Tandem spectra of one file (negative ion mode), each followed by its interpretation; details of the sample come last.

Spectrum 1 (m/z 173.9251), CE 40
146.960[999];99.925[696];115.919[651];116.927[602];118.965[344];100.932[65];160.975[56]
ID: Likely inorganic or metal-containing ion. (p = 0.80). tR 10.7 min.

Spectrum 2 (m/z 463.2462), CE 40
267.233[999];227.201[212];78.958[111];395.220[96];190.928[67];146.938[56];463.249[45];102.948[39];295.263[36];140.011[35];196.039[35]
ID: A weak lead: PA 19:1, C22H41O8P, [M-H]-. (p = 0.57) The spectrum may be mixed. tR 10.6 min.

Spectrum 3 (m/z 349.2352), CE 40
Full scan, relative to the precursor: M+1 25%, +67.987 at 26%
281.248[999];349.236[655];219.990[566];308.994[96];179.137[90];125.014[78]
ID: Ion formula probably C21H33O4-. A better scan would help confirm this. (p = 0.70). tR 10.7 min.

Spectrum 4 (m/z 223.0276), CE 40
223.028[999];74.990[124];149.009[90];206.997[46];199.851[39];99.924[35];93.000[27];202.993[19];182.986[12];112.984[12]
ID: Ranked ion formulas (unconfirmed): C7H11O6S- (58% of fragment height). Top candidate: [M-H]- of C7H12O6S. tR 10.6 min.

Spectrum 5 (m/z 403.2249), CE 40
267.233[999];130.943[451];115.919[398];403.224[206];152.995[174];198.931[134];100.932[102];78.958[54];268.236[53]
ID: Ion formula probably C20H36O6P-. (p = 0.56) The spectrum may be mixed. tR 10.7 min.
Candidates for C20H37O6P [M-H]-, with the chance of each: CCCCCCC1CC1CCCCCCCC(=O)OCC1COP(=O)(O)O1, p=16% | CCCCCCCC=CCCCCCCCC(=O)OCC1COP(=O)(O)O1 (in silico), p=9% | none of these, p=75%

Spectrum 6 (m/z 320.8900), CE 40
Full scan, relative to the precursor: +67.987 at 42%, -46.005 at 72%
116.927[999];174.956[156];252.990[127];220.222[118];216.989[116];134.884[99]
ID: Likely inorganic or metal-containing ion. (p = 0.65). tR 10.7 min.

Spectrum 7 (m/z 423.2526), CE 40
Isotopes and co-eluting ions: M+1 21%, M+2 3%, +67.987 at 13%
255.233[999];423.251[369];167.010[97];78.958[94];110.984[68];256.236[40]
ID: Tentatively CCCCCCCCCCCCCCCC(=O)OCC(O)COP(=O)(O)OC or a related isomer (C20H41O7P, [M-H]-). Class: Glycerophospholipids. (p = 0.56). tR 10.7 min.
Candidates for C20H41O7P [M-H]-, with the chance of each: CCCCCCCCCCCCCCCC(=O)OCC(O)COP(=O)(O)OC, p=56% | CCCCCCCCCCCCCCCC(=O)OC(CO)COP(=O)(O)OC (in silico), p=4% | (2-methoxy-3-phosphonooxypropyl) hexadecanoate, CCCCCCCCCCCCCCCC(=O)OCC(COP(=O)(O)O)OC, p=4% | none of these, p=36%

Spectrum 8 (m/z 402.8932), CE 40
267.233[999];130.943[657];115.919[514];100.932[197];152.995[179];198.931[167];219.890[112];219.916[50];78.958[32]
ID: Likely inorganic or metal-containing ion. (p = 0.80) The spectrum may be mixed. tR 10.7 min.

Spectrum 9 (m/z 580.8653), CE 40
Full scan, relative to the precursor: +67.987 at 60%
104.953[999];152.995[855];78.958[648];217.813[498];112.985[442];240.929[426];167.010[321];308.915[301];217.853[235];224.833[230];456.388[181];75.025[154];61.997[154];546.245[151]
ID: Likely inorganic or metal-containing ion. (p = 0.80). tR 10.7 min.

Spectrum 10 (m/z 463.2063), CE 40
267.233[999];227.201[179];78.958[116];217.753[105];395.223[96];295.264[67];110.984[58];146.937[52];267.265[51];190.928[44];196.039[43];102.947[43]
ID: Likely formula C18H37O7P ([M-H+HCOONa]-, ion C19H37NaO9P-). Another ion of the same compound would help confirm this. (p = 0.73) The spectrum may be mixed. tR 10.6 min.

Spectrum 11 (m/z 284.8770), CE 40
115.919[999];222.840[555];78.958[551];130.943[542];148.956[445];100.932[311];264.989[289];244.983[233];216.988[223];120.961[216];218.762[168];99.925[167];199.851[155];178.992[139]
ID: Likely inorganic or metal-containing ion. (p = 0.80) The spectrum may be mixed. tR 10.6 min.

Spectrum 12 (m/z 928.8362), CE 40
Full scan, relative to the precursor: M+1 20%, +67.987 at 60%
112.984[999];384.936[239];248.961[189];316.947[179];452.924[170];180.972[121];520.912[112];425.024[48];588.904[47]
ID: Reads as salt cluster ion (C14H10O24F6Na11-). (p = 0.85). tR 10.6 min.

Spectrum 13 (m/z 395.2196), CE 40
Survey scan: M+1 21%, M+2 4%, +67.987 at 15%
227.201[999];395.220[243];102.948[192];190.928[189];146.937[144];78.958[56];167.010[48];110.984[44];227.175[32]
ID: Ion formula probably C18H36O7P-. Another ion of the same compound would help confirm this. (p = 0.84). tR 10.7 min.

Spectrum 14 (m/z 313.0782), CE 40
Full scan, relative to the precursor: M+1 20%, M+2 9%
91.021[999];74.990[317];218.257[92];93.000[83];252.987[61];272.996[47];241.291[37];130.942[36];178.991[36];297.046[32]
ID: Ranked ion formulas (unconfirmed): C14H18ClN2O2S- (63% of fragment height). tR 10.7 min.

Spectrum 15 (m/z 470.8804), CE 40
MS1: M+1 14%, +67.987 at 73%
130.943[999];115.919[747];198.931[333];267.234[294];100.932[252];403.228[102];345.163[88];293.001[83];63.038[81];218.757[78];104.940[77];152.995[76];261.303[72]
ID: Likely inorganic or metal-containing ion. (p = 0.80). tR 10.6 min.

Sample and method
Organism: Edwardsiella tarda
MS platform: Agilent 6470A
Material: Bacterial cells
Treatment: exogenous L-arginine
Strain: ATCC 15947
Time: 5 h
Medium: M9 minimal medium
Run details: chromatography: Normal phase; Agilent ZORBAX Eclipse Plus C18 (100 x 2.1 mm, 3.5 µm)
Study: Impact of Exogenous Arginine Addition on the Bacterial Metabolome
